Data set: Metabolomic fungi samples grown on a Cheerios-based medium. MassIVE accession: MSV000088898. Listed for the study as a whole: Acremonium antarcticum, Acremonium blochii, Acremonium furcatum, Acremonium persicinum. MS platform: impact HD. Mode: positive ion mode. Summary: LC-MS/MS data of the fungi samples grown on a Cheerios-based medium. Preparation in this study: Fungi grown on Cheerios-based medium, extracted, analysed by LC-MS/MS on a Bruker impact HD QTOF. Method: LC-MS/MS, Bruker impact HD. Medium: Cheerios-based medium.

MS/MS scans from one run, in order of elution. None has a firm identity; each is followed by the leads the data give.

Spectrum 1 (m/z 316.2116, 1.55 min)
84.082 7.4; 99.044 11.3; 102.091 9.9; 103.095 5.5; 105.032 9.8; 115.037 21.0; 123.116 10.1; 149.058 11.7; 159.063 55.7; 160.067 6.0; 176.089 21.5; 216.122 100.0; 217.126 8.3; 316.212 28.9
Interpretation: Tentatively COC(=O)CCC(=O)OCCN1C(C)(C)CC(O)CC1(C)C (C16H29NO5, [M+H]+). (p = 0.53).
Ranked candidates for C16H29NO5 [M+H]+: COC(=O)CCC(=O)OCCN1C(C)(C)CC(O)CC1(C)C 0.53; C=C(CC(=O)OC)OOCCN1C(C)(C)CC(O)CC1(C)C 0.06; COC(=O)CCC(=O)OCCN1C(C)(C)CCC(O)C1(C)C 0.03; other 0.38
Annotated peaks: 84.082 = C5H10N+; 99.044 = C5H7O2+; 102.091 = C5H12NO+; 105.032 = C7H5O+; 115.037 = C5H7O3+; 123.116 = C9H15+; 216.122 = C10H18NO4+; 316.212 = C16H30NO5+ precursor

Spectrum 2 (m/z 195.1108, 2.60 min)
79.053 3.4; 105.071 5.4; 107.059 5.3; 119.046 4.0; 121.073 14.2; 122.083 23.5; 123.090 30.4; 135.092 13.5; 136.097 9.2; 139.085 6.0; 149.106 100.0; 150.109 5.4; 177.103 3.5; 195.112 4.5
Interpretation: C10H15N2O2+; most likely C10H14N2O2 as [M+H]+. No structure assigned. (p = 0.90).
Annotated peaks: 107.059 = C6H7N2+ (C4H8O2 lost); 123.090 = C7H11N2+ (C3H4O2 lost); 135.092 = C8H11N2+ (C2H4O2 lost); 139.085 = C7H11N2O+ (C3H4O lost); 149.106 = C9H13N2+ (CH2O2 lost); 195.112 = C10H15N2O2+ precursor

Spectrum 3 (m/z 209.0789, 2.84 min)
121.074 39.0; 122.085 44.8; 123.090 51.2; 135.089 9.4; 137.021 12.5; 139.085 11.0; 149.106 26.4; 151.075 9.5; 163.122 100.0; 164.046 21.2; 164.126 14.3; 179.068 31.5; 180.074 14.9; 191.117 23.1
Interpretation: Tentative composition C11H13O4+. A better scan would help confirm this. Some main peaks are unassigned, so the spectrum may be mixed.

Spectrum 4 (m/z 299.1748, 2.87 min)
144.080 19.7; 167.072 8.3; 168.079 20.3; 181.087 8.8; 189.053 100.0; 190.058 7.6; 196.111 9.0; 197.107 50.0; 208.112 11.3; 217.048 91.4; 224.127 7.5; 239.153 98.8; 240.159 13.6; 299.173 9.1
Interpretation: Tentative composition C18H23N2O2+. Some main peaks are unassigned, so the spectrum may be mixed.

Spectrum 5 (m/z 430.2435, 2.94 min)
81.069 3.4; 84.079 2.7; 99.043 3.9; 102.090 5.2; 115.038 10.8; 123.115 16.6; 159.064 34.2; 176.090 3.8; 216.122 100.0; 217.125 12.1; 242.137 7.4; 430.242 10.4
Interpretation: Likely COC(=O)CCC(=O)OCCN1C(C)(C)CC(OC(=O)CCC(=O)OC)CC1(C)C (C21H35NO8, [M+H]+). (p = 0.78).
Ranked candidates for C21H35NO8 [M+H]+: COC(=O)CCC(=O)OCCN1C(C)(C)CC(OC(=O)CCC(=O)OC)CC1(C)C 0.78; other 0.22
Annotated peaks: 102.090 = C5H12NO+; 115.038 = C5H7O3+ (*C(=O)CCC(=O)OC); 123.115 = C9H15+; 159.064 = C7H11O4+ (*CCOC(=O)CCC(=O)OC); 216.122 = C10H18NO4+; 242.137 = C12H20NO4+; 430.242 = C21H36NO8+ precursor

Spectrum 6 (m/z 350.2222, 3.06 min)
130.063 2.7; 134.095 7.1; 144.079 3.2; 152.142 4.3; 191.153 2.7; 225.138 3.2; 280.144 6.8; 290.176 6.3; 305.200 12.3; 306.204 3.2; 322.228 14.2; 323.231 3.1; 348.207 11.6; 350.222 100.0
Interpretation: C22H28N3O+; most likely C22H27N3O as [M+H]+. No structure assigned. (p = 0.73).
Ranked candidates for C22H27N3O [M+H]+: CC1CCN2CC34Cc5c([nH]c6ccccc56)C(C)(C)C3CC12C(=O)N4 0.34; Mangrovamide G, CC1CN2CC34Cc5c([nH]c6ccccc56)C(C)(C)C3CC2(C1)C(=O)N4 0.08; other 0.58
Annotated peaks: 134.095 = C9H12N+; 144.079 = C10H10N+; 152.142 = C10H18N+; 191.153 = C12H19N2+; 225.138 = C15H17N2+; 280.144 = C17H18N3O+ (C5H10 lost); 305.200 = C21H25N2+ (CH3NO lost); 322.228 = C21H28N3+ (CO lost); 350.222 = C22H28N3O+ precursor

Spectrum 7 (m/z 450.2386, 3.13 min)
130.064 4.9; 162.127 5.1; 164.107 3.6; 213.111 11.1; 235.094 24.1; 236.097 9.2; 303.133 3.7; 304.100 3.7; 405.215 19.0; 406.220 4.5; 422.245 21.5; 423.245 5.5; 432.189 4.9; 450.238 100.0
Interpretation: Neutral losses: CO to 422.245, CH3NO to 405.215. Low-mass fragments fit 164.107 C10H14NO+. Formula: undetermined. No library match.

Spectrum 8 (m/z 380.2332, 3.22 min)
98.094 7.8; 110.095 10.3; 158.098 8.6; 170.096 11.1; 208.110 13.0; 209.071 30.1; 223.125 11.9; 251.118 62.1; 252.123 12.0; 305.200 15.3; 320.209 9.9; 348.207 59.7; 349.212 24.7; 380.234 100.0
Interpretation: C23H30N3O2+; most likely C23H29N3O2 as [M+H]+. No structure assigned. (p = 0.89).
Annotated peaks: 110.095 = C7H12N+; 170.096 = C12H12N+; 208.110 = C15H14N+; 209.071 = C13H9N2O+; 251.118 = C16H15N2O+; 305.200 = C21H25N2+ (C2H5NO2 lost); 320.209 = C21H26N3+ (C2H4O2 lost); 348.207 = C22H26N3O+ (CH4O lost); 380.234 = C23H30N3O2+ precursor
